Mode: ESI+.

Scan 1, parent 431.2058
431.2047 , 1000 = C24H31O7+ (precursor)
413.1919 , 320
133.1012 , 249
145.1014 , 244
149.0960 , 208
107.0861 , 206 = C8H11+
109.0653 , 204 = C7H9O+
161.0959 , 203
147.1172 , 195 = C11H15+
123.0808 , 195
159.1171 , 195
95.0859 , 190 = C7H11+
131.0859 , 185 = C10H11+
119.0858 , 183 = C9H11+
93.0703 , 178 = C7H9+
121.1013 , 168
171.1170 , 167 = C13H15+
109.1015 , 166 = C8H13+
-> Likely formula C24H30O7 ([M+H]+, ion C24H31O7+). Estimated probability 0.86. RT 7.9 min.

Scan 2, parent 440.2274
405.1885 , 1000
391.1757 , 957 = C21H27O7+ loss of CH7NO
101.0602 , 732 = C5H9O2+
423.2068 , 702
345.1701 , 528 = C20H25O5+ loss of C2H9NO3
373.1646 , 488 = C21H25O6+ loss of CH9NO2
377.1969 , 485 = C21H29O6+ loss of CH5NO2
359.1852 , 468 = C21H27O5+ loss of CH7NO3
387.1767 , 438
121.1014 , 376
119.0858 , 348 = C9H11+
95.0858 , 342 = C7H11+
405.2300 , 337
327.1585 , 336 = C20H23O4+ loss of C2H11NO4
149.0961 , 318
285.1487 , 313
107.0858 , 308 = C8H11+
109.1016 , 291 = C8H13+
-> Likely formula C22H30O8 ([M+NH4]+, ion C22H34NO8+). Estimated probability 0.95. RT 7.9 min.

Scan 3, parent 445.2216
427.2075 , 1000
149.0962 , 906
107.0860 , 905 = C8H11+
133.1012 , 852
119.0858 , 844 = C9H11+
95.0858 , 828 = C7H11+
93.0703 , 797 = C7H9+
145.1012 , 791
123.0804 , 762
173.0958 , 762
135.0805 , 750
121.1016 , 740
161.0960 , 716
109.0651 , 698 = C7H9O+
399.2194 , 689
159.1168 , 681
381.2032 , 680
147.0805 , 676 = C10H11O+
-> Ion formula C25H33O7+; adduct and structure open. Estimated probability 1.00. RT 8.0 min.

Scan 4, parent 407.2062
407.2085 , 1000 = C22H31O7+ (precursor)
389.1925 , 523
107.0859 , 469 = C8H11+
119.0858 , 410 = C9H11+
133.1012 , 385
161.0963 , 383
123.0806 , 364
329.1745 , 360 = C20H25O4+ loss of C2H6O3
95.0860 , 360 = C7H11+
121.1015 , 357
109.1015 , 341 = C8H13+
135.0806 , 319
149.0961 , 314
159.1167 , 304
109.0653 , 302 = C7H9O+
177.0907 , 301 = C11H13O2+
361.2000 , 300
81.0705 , 299 = C6H9+
-> Likely formula C22H30O7 ([M+H]+, ion C22H31O7+). Class: Prenol lipids. Estimated probability 0.86. RT 8.0 min.

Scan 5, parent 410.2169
375.1801 , 1000 = C21H27O6+ loss of H2O + NH3
393.1906 , 738 = C21H29O7+ loss of NH3
347.1859 , 627 = C20H27O5+ loss of CH5NO2
315.1592 , 533 = C19H23O4+ loss of C2H9NO3
375.2185 , 462
361.1648 , 449 = C20H25O6+ loss of CH7NO
329.1749 , 398 = C20H25O4+ loss of CH7NO3
357.1693 , 342 = C21H25O5+ loss of 2 H2O + NH3
357.2069 , 321
297.1489 , 319 = C19H21O3+ loss of C2H11NO4
95.0858 , 318 = C7H11+
343.1541 , 302 = C20H23O5+ loss of CH9NO2
333.1699 , 300 = C19H25O5+ loss of C2H7NO2
121.1015 , 266
301.1807 , 252 = C19H25O3+ loss of C2H7NO4
119.0855 , 251 = C9H11+
329.2120 , 248
269.1543 , 226 = C18H21O2+ loss of C3H11NO5
-> Likely formula C21H28O7 ([M+NH4]+, ion C21H32NO7+). A better scan would help confirm this. Estimated probability 0.93. RT 8.0 min.

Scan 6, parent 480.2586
445.2280 , 1000
463.2433 , 545
107.0859 , 489 = C8H11+
399.2190 , 482
427.2073 , 463
119.0856 , 453 = C9H11+
133.1014 , 448
95.0859 , 443 = C7H11+
121.1014 , 401
417.2364 , 389 = C20H35NO8+•
109.1015 , 384 = C8H13+
161.0957 , 371
81.0703 , 359 = C6H9+
149.0962 , 359
175.1119 , 353 = C12H15O+
137.0963 , 342 = C9H13O+
147.1171 , 339 = C11H15+
123.0806 , 336
-> Ion formula C25H38NO8+; adduct and structure open. Estimated probability 0.98. RT 8.0 min.

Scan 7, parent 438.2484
403.2185 , 1000
421.1794 , 990
403.1738 , 853
375.1784 , 603
375.2176 , 592 = C22H31O5+ loss of CH5NO2
389.1536 , 562
357.2062 , 553 = C22H29O4+ loss of CH7NO3
385.2000 , 544
343.1541 , 521 = C20H23O5+ loss of C3H13NO2
121.1011 , 512
107.0858 , 486 = C8H11+
371.1866 , 465 = C22H27O5+ loss of CH9NO2
95.0860 , 453 = C7H11+
133.1013 , 424
119.0857 , 423 = C9H11+
109.1014 , 421 = C8H13+
389.2033 , 402
361.1641 , 389 = C20H25O6+ loss of C3H11NO
-> Likely formula C23H32O7 ([M+NH4]+, ion C23H36NO7+). Estimated probability 0.97. RT 8.1 min.

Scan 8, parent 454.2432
419.2095 , 1000
405.1958 , 600
401.1900 , 513
373.2009 , 502 = C22H29O5+ loss of CH7NO3
391.2167 , 479
387.1818 , 452
107.0859 , 445 = C8H11+
133.1012 , 431
359.1855 , 422 = C21H27O5+ loss of C2H9NO3
419.1646 , 412
391.1675 , 397
121.1015 , 392
123.0806 , 386
109.1016 , 379 = C8H13+
405.1423 , 378
119.0860 , 377 = C9H11+
149.0964 , 367
437.1664 , 363
-> Likely formula C23H32O8 ([M+NH4]+, ion C23H36NO8+). Estimated probability 0.93. RT 8.2 min.

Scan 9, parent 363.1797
363.1787 , 1000 = C20H27O6+ (precursor)
345.1692 , 452 = C20H25O5+ loss of H2O
345.2063 , 358
317.1744 , 308 = C19H25O4+ loss of CH2O2
285.1484 , 303 = C18H21O3+ loss of C2H6O3
299.1639 , 250 = C19H23O3+ loss of CH2O2 + H2O
107.0858 , 236 = C8H11+
331.1536 , 229 = C19H23O5+ loss of CH4O
257.1540 , 224 = C17H21O2+ loss of C3H6O4
95.0861 , 223 = C7H11+
121.1015 , 222
173.0959 , 213
271.1678 , 208
133.1013 , 207
243.1378 , 204 = C16H19O2+ loss of C4H8O4
119.0858 , 199 = C9H11+
175.1118 , 199 = C12H15O+ loss of C8H12O5
145.1012 , 198
-> Likely formula C20H26O6 ([M+H]+, ion C20H27O6+). Estimated probability 0.71. RT 8.2 min.

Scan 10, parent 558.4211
117.0912 , 1000 = C6H13O2+
175.1329 , 417 = C9H19O3+
233.1744 , 149 = C12H25O4+
115.0756 , 107 = C6H11O2+
99.0808 , 55 = C6H11O+
291.2164 , 48 = C15H31O5+
107.0858 , 47 = C8H11+
97.0651 , 41 = C6H9O+
101.0965 , 39
93.0704 , 38
119.0858 , 37
135.0806 , 36
541.3949 , 35
121.1014 , 34
173.0957 , 32
109.0651 , 32
145.1018 , 32
161.0957 , 32
-> [M+NH4]+ of C27H56O10; best candidate, uncertain: PPG (9), CC(O)COC(C)COC(C)COC(C)COC(C)COC(C)COC(C)COC(C)COC(C)CO. Class: Organooxygen compounds. Estimated probability 0.64. RT 8.2 min.
Ranked candidates for C27H56O10 [M+NH4]+: PPG (9), CC(O)COC(C)COC(C)COC(C)COC(C)COC(C)COC(C)COC(C)COC(C)CO: 64%; none of these: 36%

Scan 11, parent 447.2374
119.0859 , 1000 = C9H11+
107.0859 , 983 = C8H11+
149.0960 , 936
121.1013 , 895
133.1014 , 863
145.1012 , 856
429.2338 , 841
109.0651 , 798 = C7H9O+
95.0860 , 786 = C7H11+
159.1173 , 752
135.0802 , 719
93.0705 , 718 = C7H9+
161.0957 , 708
171.1171 , 695 = C13H15+
105.0701 , 650 = C8H9+
173.0958 , 635
411.2188 , 633
163.1116 , 625 = C11H15O+
-> Likely formula C25H34O7 ([M+H]+, ion C25H35O7+). Estimated probability 0.85. RT 8.3 min.

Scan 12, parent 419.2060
419.2050 , 1000 = C23H31O7+ (precursor)
401.1900 , 312
133.1013 , 300
95.0859 , 285 = C7H11+
149.0961 , 265
107.0859 , 264 = C8H11+
121.1013 , 237
119.0858 , 234 = C9H11+
93.0702 , 230 = C7H9+
145.1011 , 223
123.0806 , 222
109.1016 , 217 = C8H13+
401.2417 , 217
135.0806 , 210
109.0652 , 205 = C7H9O+
341.1750 , 200 = C21H25O4+ loss of C2H6O3
171.1169 , 197 = C13H15+
137.0961 , 196 = C9H13O+
-> Ion formula C23H31O7+; adduct and structure open. Estimated probability 1.00. RT 8.3 min.

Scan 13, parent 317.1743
317.1750 , 1000 = C19H25O4+ (precursor)
257.1278 , 920
299.1643 , 550 = C19H23O3+ loss of H2O
271.1694 , 384 = C18H23O2+ loss of CH2O2
257.1543 , 318 = C17H21O2+ loss of C2H4O2
161.0957 , 254
119.0856 , 234 = C9H11+ loss of C10H14O4
285.1488 , 231 = C18H21O3+ loss of CH4O
133.1012 , 220
299.2004 , 217
225.1273 , 212 = C16H17O+ loss of C3H8O3
211.1118 , 203 = C15H15O+ loss of C4H10O3
239.1430 , 199 = C17H19O+ loss of C2H6O3
229.1231 , 198 = C15H17O2+ loss of C4H8O2
173.0961 , 185
253.1582 , 181 = C18H21O+ loss of CH2O2 + H2O
243.1381 , 180 = C16H19O2+ loss of C3H6O2
157.1012 , 177 = C12H13+ loss of C7H12O4
-> Ion formula C19H25O4+; adduct and structure open. Estimated probability 1.00. RT 8.3 min.

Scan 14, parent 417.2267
417.2297 , 1000 = C24H33O6+ (precursor)
399.2216 , 541
135.0807 , 437
119.0858 , 429 = C9H11+
133.1011 , 428
145.1012 , 419
399.1703 , 403
107.0860 , 388 = C8H11+
93.0704 , 377 = C7H9+
95.0859 , 375 = C7H11+
161.0965 , 347
121.1016 , 346
157.1013 , 330 = C12H13+
371.2235 , 327
105.0704 , 319 = C8H9+
109.0653 , 318 = C7H9O+
149.0964 , 306
123.0807 , 300
-> Likely formula C24H32O6 ([M+H]+, ion C24H33O6+). Estimated probability 0.74. RT 8.3 min.

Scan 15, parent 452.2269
417.1815 , 1000
417.2386 , 827
435.1985 , 762
389.1942 , 689
399.2202 , 660
403.1710 , 613
107.0859 , 494 = C8H11+
121.1016 , 487
133.1012 , 471
119.0858 , 468 = C9H11+
371.2224 , 433
95.0861 , 427 = C7H11+
357.1693 , 422 = C21H25O5+ loss of C2H9NO3
109.1016 , 417 = C8H13+
329.1751 , 410 = C20H25O4+ loss of C3H9NO4
371.1868 , 409
161.0962 , 387
452.2330 , 357 = C23H34NO8+ (precursor)
-> Likely formula C23H30O8 ([M+NH4]+, ion C23H34NO8+). Estimated probability 0.94. RT 8.3 min.

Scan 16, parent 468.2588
433.2255 , 1000
107.0859 , 319 = C8H11+
415.2097 , 313
387.2185 , 309
109.0650 , 284 = C7H9O+
133.1011 , 276
121.1014 , 270
119.0858 , 270 = C9H11+
95.0861 , 267 = C7H11+
145.1010 , 253
149.0960 , 244
373.1622 , 239
109.1013 , 232 = C8H13+
355.1904 , 232 = C22H27O4+ loss of C2H11NO4
147.1166 , 229 = C11H15+
123.0809 , 229
81.0705 , 229 = C6H9+
391.1711 , 228
-> Likely formula C24H34O8 ([M+NH4]+, ion C24H38NO8+). Estimated probability 0.90. RT 8.4 min.

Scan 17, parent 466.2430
431.2013 , 1000
403.2126 , 455 = C23H31O6+ loss of CH5NO2
449.2215 , 374
385.1986 , 369
417.1931 , 362
107.0858 , 355 = C8H11+
413.2400 , 351 = C21H35NO7+•
121.1012 , 333
119.0858 , 320 = C9H11+
95.0858 , 307 = C7H11+
413.1854 , 278
133.1012 , 263
109.0652 , 261 = C7H9O+
371.1848 , 261 = C22H27O5+ loss of C2H9NO3
149.0965 , 256
109.1016 , 254 = C8H13+
389.1979 , 254
159.1169 , 253
-> Ion formula C24H36NO8+; adduct and structure open. Estimated probability 0.99. RT 8.4 min.

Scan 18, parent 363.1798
363.1786 , 1000 = C20H27O6+ (precursor)
345.2067 , 564
345.1687 , 446
285.1491 , 405 = C18H21O3+ loss of C2H6O3
107.0858 , 400 = C8H11+
303.1594 , 354 = C18H23O4+ loss of C2H4O2
119.0857 , 341 = C9H11+
331.1540 , 336 = C19H23O5+ loss of CH4O
243.1378 , 318 = C16H19O2+ loss of C4H8O4
95.0859 , 311 = C7H11+
133.1015 , 294
161.0959 , 293
135.0806 , 287
285.1851 , 280 = C19H25O2+ loss of CH2O4
201.1273 , 275 = C14H17O+ loss of C6H10O5
317.1749 , 271 = C19H25O4+ loss of CH2O2
225.1274 , 268 = C16H17O+ loss of C4H10O5
121.1013 , 267
-> Likely formula C20H26O6 ([M+H]+, ion C20H27O6+). Estimated probability 0.83. RT 8.6 min.

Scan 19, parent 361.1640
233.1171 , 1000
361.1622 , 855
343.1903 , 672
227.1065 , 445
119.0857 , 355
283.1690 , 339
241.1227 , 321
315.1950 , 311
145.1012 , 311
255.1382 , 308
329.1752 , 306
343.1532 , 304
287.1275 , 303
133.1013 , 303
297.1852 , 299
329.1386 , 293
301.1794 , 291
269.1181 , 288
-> Losses from the precursor: H2O to 343.1532, CH4O to 329.1386. By mass alone: 119.0857 C9H11+. No confident formula. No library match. RT 8.6 min.

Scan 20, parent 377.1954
377.1948 , 1000 = C21H29O6+ (precursor)
359.1850 , 460 = C21H27O5+ loss of H2O
299.1643 , 458 = C19H23O3+ loss of C2H6O3
359.2226 , 363
215.1426 , 332 = C15H19O+ loss of C6H10O5
187.1121 , 316 = C13H15O+ loss of C8H14O5
345.1700 , 312 = C20H25O5+ loss of CH4O
331.1906 , 309 = C20H27O4+ loss of CH2O2
123.0805 , 301
133.1012 , 298
135.0806 , 298
121.1013 , 295
317.1752 , 291 = C19H25O4+ loss of C2H4O2
341.2113 , 275
159.1171 , 271
95.0860 , 270 = C7H11+
107.0858 , 267 = C8H11+
145.1012 , 264
-> Likely formula C21H28O6 ([M+H]+, ion C21H29O6+). Class: Prenol lipids. Estimated probability 0.85. RT 8.6 min.

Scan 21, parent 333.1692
333.1689 , 1000 = C19H25O5+ (precursor)
315.1957 , 587
315.1587 , 413 = C19H23O4+ loss of H2O
301.1439 , 390 = C18H21O4+ loss of CH4O
273.1489 , 376 = C17H21O3+ loss of C2H4O2
287.2010 , 290
297.1852 , 272
255.1384 , 268 = C17H19O2+ loss of C2H6O3
119.0857 , 258 = C9H11+
213.1275 , 250 = C15H17O+ loss of C4H8O4
287.1650 , 250 = C18H23O3+ loss of CH2O2
107.0859 , 242 = C8H11+
133.1012 , 229
135.0805 , 221
269.1902 , 220
157.1012 , 220 = C12H13+ loss of C7H12O5
259.1332 , 217 = C16H19O3+ loss of C3H6O2
171.1167 , 216 = C13H15+ loss of C6H10O5
-> Ion formula C19H25O5+; adduct and structure open. Estimated probability 1.00. RT 8.7 min.

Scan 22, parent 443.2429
121.1014 , 1000
107.0859 , 781 = C8H11+
95.0859 , 776 = C7H11+
145.1014 , 739
119.0858 , 657 = C9H11+
135.0804 , 601
93.0707 , 594 = C7H9+
133.1012 , 590
123.0807 , 570
427.2052 , 542
109.0650 , 521 = C7H9O+
171.1166 , 512 = C13H15+
159.1168 , 508
173.0961 , 505
81.0705 , 481 = C6H9+
95.0496 , 475 = C6H7O+
105.0704 , 462 = C8H9+
147.1169 , 456 = C11H15+
-> Best ion formula, uncertain: C26H35O6+. A better scan would help confirm this. Estimated probability 0.90. RT 8.7 min.

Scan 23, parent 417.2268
417.2292 , 1000 = C24H33O6+ (precursor)
399.2188 , 561
133.1014 , 534
119.0859 , 465 = C9H11+
107.0860 , 452 = C8H11+
161.0961 , 429
95.0860 , 414 = C7H11+
121.1014 , 395
105.0702 , 393 = C8H9+
145.1014 , 378
123.0807 , 376
187.1118 , 372 = C13H15O+
159.1171 , 360
149.0964 , 356
157.1013 , 355 = C12H13+
81.0706 , 338 = C6H9+
109.1015 , 337 = C8H13+
135.0807 , 335
-> Likely formula C24H32O6 ([M+H]+, ion C24H33O6+). Estimated probability 0.84. RT 8.7 min.

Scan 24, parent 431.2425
431.2471 , 1000 = C25H35O6+ (precursor)
107.0859 , 721 = C8H11+
413.2381 , 701
119.0858 , 636 = C9H11+
133.1011 , 610
149.0962 , 607
145.1012 , 601
121.1012 , 587
95.0859 , 579 = C7H11+
159.1168 , 578
109.1015 , 543 = C8H13+
109.0650 , 527 = C7H9O+
93.0705 , 520 = C7H9+
173.0957 , 503
395.2223 , 472 = C25H31O4+ loss of 2 H2O
413.1837 , 445
399.1758 , 430
161.0963 , 420
-> Likely formula C25H34O6 ([M+H]+, ion C25H35O6+). Estimated probability 0.84. RT 8.8 min.

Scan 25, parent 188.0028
188.0028 , 1000 = C8H8Cl2N+ (precursor)
117.0575 , 452
153.0340 , 362 = C8H8ClN+•
152.0262 , 263 = C8H7ClN+ loss of HCl
118.0653 , 39 = C8H8N+ loss of Cl2
125.0154 , 16
134.0598 , 12
128.0710 , 8
84.0450 , 7
-> Ion formula C8H8Cl2N+; adduct and structure open. Estimated probability 0.99. RT 8.8 min.

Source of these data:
Source given for the study: environmental samples
MS platform: Q Exactive
Study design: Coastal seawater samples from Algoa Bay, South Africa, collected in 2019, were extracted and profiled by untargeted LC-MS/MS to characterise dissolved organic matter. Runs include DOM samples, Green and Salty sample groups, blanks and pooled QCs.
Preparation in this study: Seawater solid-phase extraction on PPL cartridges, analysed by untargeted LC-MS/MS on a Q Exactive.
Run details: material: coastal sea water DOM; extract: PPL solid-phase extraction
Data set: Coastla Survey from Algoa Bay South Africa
